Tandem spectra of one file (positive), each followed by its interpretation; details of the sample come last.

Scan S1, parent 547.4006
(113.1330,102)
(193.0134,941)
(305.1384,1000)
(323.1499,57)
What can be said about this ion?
Likely formula C33H54O6 ([M+H]+, ion C33H55O6+). Class: Benzene and substituted derivatives. Eluted at 457 s.
Fragment ions: m/z 113.1330 C8H17+; m/z 193.0134 C9H5O5+; m/z 305.1384 C17H21O5+; m/z 323.1499 C17H23O6+
Ranked candidates for C33H54O6 [M+H]+: Tris(2-ethylhexyl)trimellitate, CCCCC(CC)COC(=O)c1ccc(C(=O)OCC(CC)CCCC)c(C(=O)OCC(CC)CCCC)c1 30%; trioctyl benzene-1,2,4-tricarboxylate, CCCCCCCCOC(=O)c1ccc(C(=O)OCCCCCCCC)c(C(=O)OCCCCCCCC)c1 15%; tris(6-methylheptyl) benzene-1,2,4-tricarboxylate, CC(C)CCCCCOC(=O)c1ccc(C(=O)OCCCCCC(C)C)c(C(=O)OCCCCCC(C)C)c1 14%; other 41%

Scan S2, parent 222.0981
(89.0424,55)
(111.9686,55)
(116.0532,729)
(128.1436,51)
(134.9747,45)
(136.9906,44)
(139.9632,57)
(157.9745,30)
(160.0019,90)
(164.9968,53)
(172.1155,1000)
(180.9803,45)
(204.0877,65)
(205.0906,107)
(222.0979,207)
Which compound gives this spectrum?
Likely formula C9H19NOS2 ([M+H]+, ion C9H20NOS2+). Eluted at 71 s.
Fragment ions: m/z 89.0424 C4H9S+ loss of C5H11NOS; m/z 116.0532 C5H10NS+ loss of C4H10OS; m/z 128.1436 C8H18N+ loss of CH2OS2; m/z 172.1155 C9H18NS+ loss of H2OS; m/z 204.0877 C9H18NS2+ loss of H2O; m/z 222.0979 C9H20NOS2+ (precursor)
Ranked candidates for C9H19NOS2 [M+H]+: hydroxy N,N-dibutylcarbamodithioate, CCCCN(CCCC)C(=S)SO 42%; other 58%

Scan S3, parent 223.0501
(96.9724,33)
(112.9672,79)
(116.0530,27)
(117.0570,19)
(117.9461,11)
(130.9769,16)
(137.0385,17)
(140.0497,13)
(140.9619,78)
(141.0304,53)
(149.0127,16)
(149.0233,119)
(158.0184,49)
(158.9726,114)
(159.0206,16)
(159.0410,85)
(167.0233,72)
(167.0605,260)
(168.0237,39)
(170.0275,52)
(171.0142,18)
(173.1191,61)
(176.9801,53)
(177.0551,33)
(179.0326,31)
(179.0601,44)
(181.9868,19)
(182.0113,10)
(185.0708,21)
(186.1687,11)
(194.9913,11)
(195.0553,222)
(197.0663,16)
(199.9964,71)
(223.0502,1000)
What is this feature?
Likely calcium adduct ion: CaC7H14NO3Na+. Eluted at 329 s.

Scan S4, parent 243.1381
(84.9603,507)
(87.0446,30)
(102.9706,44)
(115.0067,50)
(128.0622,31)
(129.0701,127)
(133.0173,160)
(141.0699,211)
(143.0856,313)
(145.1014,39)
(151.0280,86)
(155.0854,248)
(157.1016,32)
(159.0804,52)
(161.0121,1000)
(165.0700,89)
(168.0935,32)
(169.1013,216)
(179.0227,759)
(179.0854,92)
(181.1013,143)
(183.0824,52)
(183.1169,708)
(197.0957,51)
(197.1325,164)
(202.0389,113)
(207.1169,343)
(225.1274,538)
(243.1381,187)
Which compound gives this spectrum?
Tentative composition C16H19O2+. Eluted at 353 s.
Fragment ions: m/z 129.0701 C10H9+ loss of C6H10O2; m/z 141.0699 C11H9+ loss of C5H10O2; m/z 143.0856 C11H11+ loss of C5H8O2; m/z 155.0854 C12H11+ loss of C4H8O2; m/z 159.0804 C11H11O+ loss of C5H8O; m/z 165.0700 C13H9+ loss of C3H10O2; m/z 169.1013 C13H13+ loss of C3H6O2; m/z 179.0854 C14H11+ loss of C2H8O2; m/z 181.1013 C14H13+ loss of C2H6O2; m/z 183.1169 C14H15+ loss of C2H4O2; m/z 197.1325 C15H17+ loss of CH2O2; m/z 207.1169 C16H15+ loss of 2 H2O; m/z 225.1274 C16H17O+ loss of H2O; m/z 243.1381 C16H19O2+ (precursor)

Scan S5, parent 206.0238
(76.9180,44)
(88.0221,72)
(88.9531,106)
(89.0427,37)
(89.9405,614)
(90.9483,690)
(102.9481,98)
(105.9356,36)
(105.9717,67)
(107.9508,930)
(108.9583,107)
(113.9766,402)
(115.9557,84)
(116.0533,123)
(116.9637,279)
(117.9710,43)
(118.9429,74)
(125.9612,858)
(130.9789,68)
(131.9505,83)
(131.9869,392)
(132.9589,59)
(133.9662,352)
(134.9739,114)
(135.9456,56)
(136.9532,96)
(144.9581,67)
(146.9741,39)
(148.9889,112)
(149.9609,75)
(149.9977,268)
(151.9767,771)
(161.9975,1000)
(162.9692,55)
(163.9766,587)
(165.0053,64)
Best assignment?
Likely iron adduct ion: FeC6H14O4+. Eluted at 17 s.

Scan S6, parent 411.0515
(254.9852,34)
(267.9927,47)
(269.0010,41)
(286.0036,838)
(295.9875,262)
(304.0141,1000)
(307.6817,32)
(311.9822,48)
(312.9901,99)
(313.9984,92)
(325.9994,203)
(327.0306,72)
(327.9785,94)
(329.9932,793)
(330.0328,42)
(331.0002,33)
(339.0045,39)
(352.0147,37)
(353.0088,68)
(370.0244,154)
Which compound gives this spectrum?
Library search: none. Tentative formulas, best first: C16H15N2O9S+ (score 0.12, explains 98%). Eluted at 331 s.

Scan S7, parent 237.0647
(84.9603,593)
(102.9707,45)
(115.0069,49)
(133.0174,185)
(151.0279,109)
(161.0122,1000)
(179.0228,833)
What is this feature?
Likely calcium adduct ion: CaC7H17O6+. Eluted at 720 s.

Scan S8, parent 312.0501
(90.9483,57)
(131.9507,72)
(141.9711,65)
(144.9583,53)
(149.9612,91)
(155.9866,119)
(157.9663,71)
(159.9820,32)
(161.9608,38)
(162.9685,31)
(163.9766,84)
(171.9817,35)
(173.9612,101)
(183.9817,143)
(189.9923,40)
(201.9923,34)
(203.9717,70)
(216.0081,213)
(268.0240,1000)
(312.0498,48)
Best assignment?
Reads as inorganic or metal-containing ion. Eluted at 40 s.

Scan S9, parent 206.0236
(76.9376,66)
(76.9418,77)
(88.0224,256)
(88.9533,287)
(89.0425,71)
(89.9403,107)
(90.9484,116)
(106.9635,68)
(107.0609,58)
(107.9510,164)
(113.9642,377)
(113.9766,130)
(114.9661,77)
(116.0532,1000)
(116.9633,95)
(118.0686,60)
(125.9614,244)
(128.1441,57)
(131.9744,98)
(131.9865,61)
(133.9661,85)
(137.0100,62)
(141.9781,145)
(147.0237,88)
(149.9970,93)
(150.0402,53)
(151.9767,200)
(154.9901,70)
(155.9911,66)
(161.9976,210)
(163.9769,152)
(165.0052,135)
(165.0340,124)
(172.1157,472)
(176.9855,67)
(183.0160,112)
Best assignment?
Likely iron adduct ion: FeC6H14O4+. Eluted at 563 s.

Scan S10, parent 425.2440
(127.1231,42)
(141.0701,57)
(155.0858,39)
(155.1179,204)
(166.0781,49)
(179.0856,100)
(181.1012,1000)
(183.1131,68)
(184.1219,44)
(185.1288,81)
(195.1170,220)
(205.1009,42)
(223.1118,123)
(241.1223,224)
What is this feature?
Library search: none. Tentative formulas, best first: C25H33N2O4+ (score 0.73, explains 94%). If right, neutral C25H32N2O4, [M+H]+. Under C25H33N2O4+: fragment formulas: 241.1223 C16H17O2+, 223.1118 C16H15O+, 195.1170 C15H15+, 185.1288 C9H17N2O2+, 183.1131 C9H15N2O2+, 181.1012 C14H13+, 179.0856 C14H11+, 155.1179 C8H15N2O+, 141.0701 C11H9+, 127.1231 C7H15N2+. Eluted at 358 s.

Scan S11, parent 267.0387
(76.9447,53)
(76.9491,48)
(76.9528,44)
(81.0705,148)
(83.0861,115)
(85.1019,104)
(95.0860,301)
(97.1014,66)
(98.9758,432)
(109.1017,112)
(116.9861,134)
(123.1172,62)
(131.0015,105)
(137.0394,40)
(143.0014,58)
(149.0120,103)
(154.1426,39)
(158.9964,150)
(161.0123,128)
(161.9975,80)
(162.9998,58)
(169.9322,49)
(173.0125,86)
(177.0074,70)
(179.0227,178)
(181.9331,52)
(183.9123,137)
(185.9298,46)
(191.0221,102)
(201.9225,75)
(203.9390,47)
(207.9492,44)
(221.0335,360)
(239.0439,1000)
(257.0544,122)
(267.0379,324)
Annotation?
Reads as metal adduct ion. Eluted at 40 s.

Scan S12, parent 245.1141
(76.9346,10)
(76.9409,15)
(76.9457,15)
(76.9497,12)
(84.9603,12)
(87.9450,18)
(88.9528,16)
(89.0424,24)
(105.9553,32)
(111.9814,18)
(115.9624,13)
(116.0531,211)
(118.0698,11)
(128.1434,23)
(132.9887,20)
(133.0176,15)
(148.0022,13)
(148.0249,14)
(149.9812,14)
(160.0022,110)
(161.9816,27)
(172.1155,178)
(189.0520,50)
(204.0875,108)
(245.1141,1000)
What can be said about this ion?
Tentative composition C11H21N2S2+. Eluted at 78 s.
Fragment ions: m/z 88.9528 C2HS2+ loss of C9H20N2; m/z 89.0424 C4H9S+ loss of C7H12N2S; m/z 115.9624 C3H2NS2+ loss of C8H19N; m/z 116.0531 C5H10NS+ loss of C6H11NS; m/z 118.0698 C5H12NS+ loss of C6H9NS; m/z 128.1434 C8H18N+ loss of C3H3NS2; m/z 132.9887 C3H5N2S2+ loss of C8H16; m/z 148.0249 C5H10NS2+ loss of C6H11N; m/z 172.1155 C9H18NS+ loss of C2H3NS; m/z 189.0520 C7H13N2S2+ loss of C4H8; m/z 204.0875 C9H18NS2+ loss of C2H3N; m/z 245.1141 C11H21N2S2+ (precursor)

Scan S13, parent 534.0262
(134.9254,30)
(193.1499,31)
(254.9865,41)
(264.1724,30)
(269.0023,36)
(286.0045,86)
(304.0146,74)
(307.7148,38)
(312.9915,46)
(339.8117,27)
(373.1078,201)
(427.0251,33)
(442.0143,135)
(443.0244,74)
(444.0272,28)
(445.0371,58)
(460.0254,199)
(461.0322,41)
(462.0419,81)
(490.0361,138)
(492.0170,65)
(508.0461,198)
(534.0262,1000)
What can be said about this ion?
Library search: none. No formula scored well. Mass differences fit C2H2O to 492.0170, CO2 to 490.0361, C2H2O3 to 460.0254. Eluted at 332 s.

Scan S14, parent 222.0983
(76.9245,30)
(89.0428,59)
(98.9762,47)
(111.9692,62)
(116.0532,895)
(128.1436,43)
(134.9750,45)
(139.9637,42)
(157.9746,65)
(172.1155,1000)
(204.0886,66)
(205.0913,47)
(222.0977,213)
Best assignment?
Likely formula C9H19NOS2 ([M+H]+, ion C9H20NOS2+). Eluted at 266 s.
Fragment ions: m/z 89.0428 C4H9S+ loss of C5H11NOS; m/z 116.0532 C5H10NS+ loss of C4H10OS; m/z 128.1436 C8H18N+ loss of CH2OS2; m/z 172.1155 C9H18NS+ loss of H2OS; m/z 204.0886 C9H18NS2+ loss of H2O; m/z 222.0977 C9H20NOS2+ (precursor)
Ranked candidates for C9H19NOS2 [M+H]+: hydroxy N,N-dibutylcarbamodithioate, CCCCN(CCCC)C(=S)SO 42%; other 58%

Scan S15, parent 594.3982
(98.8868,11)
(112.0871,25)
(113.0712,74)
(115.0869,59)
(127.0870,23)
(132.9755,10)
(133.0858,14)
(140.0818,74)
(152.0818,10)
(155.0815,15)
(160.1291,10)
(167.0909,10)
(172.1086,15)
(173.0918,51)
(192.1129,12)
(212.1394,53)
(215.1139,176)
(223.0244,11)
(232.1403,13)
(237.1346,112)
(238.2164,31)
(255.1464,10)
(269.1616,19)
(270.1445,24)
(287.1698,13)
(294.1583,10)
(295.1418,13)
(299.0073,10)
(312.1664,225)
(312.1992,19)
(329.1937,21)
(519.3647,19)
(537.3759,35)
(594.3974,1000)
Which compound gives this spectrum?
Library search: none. No formula scored well. Eluted at 331 s.

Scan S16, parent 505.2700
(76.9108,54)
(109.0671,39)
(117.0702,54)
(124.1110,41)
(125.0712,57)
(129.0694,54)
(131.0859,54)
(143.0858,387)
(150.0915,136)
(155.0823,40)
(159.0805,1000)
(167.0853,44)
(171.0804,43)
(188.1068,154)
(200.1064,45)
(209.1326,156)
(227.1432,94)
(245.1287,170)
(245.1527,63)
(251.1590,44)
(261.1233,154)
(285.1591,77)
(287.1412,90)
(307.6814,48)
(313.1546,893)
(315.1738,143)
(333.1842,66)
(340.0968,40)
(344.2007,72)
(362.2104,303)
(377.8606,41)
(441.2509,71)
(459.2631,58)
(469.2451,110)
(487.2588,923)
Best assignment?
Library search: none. No formula scored well. Eluted at 362 s.

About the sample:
Source: Pseudomonas chlororaphis
Acquired on: Q-Exactive
Strain: SMMP3
Title: Non-targted MS/MS Natural Product Screening of Pseudomonas strains
Repository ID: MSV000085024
